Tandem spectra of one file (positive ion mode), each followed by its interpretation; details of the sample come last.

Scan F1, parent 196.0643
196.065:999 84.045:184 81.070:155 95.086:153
Likely formula C6H13NO4S ([M+H]+, ion C6H14NO4S+). This scan alone may not settle the call. Confidence 0.79. The spectrum may be mixed. Retention 14.9 min. CE 30.
Peak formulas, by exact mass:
- m/z 81.070 C6H9+
- m/z 84.045 C4H6NO+
- m/z 196.065 C6H14NO4S+ precursor
Candidates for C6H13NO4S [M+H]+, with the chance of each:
- MES, O=S(=O)(O)CCN1CCOCC1 (0.10)
- other (0.90)

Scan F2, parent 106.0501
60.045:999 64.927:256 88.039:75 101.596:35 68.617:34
[M+H]+ of C3H7NO3; best candidate, uncertain: SERINE, NC(CO)C(=O)O. Class: Carboxylic acids and derivatives. Confidence 0.62. Retention 14.9 min. CE 30.
Peak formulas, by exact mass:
- m/z 60.045 C2H6NO+ loss of CH2O2
- m/z 88.039 C3H6NO2+ loss of H2O
Candidates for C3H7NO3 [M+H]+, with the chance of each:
- SERINE, NC(CO)C(=O)O (0.62)
- other (0.38)

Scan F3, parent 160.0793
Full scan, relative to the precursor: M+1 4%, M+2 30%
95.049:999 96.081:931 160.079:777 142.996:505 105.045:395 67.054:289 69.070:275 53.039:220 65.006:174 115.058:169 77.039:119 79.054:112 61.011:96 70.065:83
[M+H]+ of C7H13NOS; best candidate, uncertain: 6-methylsulfinylhexanenitrile, C[S+]([O-])CCCCCC#N. Confidence 0.52. Retention 14.9 min. CE 30.
Peak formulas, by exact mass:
- m/z 53.039 C4H5+
- m/z 61.011 C2H5S+ loss of C5H9NO
- m/z 65.006 CH5OS+ loss of C6H9N
- m/z 67.054 C5H7+ loss of C2H7NOS
- m/z 69.070 C5H9+ loss of C2H5NOS
- m/z 70.065 C4H8N+ loss of C3H6OS
- m/z 77.039 C6H5+ loss of CH9NOS
- m/z 79.054 C6H7+ loss of CH7NOS
- m/z 95.049 C6H7O+ loss of CH7NS
- m/z 96.081 C6H10N+ loss of CH4OS
- m/z 115.058 C6H11S+ loss of CH3NO
- m/z 160.079 C7H14NOS+ precursor
Candidates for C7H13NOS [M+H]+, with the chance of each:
- 6-methylsulfinylhexanenitrile, C[S+]([O-])CCCCCC#N (0.52)
- 6-(methylthio)hexanenitrile oxide, CSCCCCCC#[N+][O-] (0.07)
- other (0.41)

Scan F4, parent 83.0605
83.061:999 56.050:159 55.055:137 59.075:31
Best ion formula, uncertain: C4H7N2+. Retention 14.9 min. CE 30.

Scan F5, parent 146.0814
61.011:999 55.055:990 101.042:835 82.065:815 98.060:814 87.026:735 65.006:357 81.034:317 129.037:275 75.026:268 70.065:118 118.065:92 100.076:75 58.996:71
The ion is C6H12NO3+. The spectrum may be mixed. Retention 14.9 min. CE 30.

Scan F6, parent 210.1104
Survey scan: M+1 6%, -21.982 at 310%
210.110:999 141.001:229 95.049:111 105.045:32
The ion is C9H17NNaO3+. Another ion of the same compound would help confirm this. Retention 14.9 min. CE 30.

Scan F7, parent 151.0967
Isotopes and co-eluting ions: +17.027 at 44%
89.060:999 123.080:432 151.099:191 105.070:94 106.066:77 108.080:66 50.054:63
Tentatively Triethylene glycol, OCCOCCOCCO or a related isomer (C6H14O4, [M+H]+). Class: Organooxygen compounds. Confidence 0.53. Retention 14.9 min. CE 30.
Peak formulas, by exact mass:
- m/z 89.060 C4H9O2+ loss of C2H6O2
Candidates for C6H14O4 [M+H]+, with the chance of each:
- Triethylene glycol, OCCOCCOCCO (0.47)
- other (0.53)

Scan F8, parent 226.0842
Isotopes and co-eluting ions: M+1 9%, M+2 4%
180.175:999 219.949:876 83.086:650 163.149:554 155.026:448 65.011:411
The ion is C9H17KNO3+. Another ion of the same compound would help confirm this. Retention 15.0 min. CE 30.

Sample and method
Organism or sample type: Arabidopsis thaliana
Mass spectrometer: Thermo Q Exactive HF hybrid Orbitrap
Sample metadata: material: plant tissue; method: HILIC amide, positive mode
Dataset: Arabidopsis Nit1 knockout metabolomics
Repository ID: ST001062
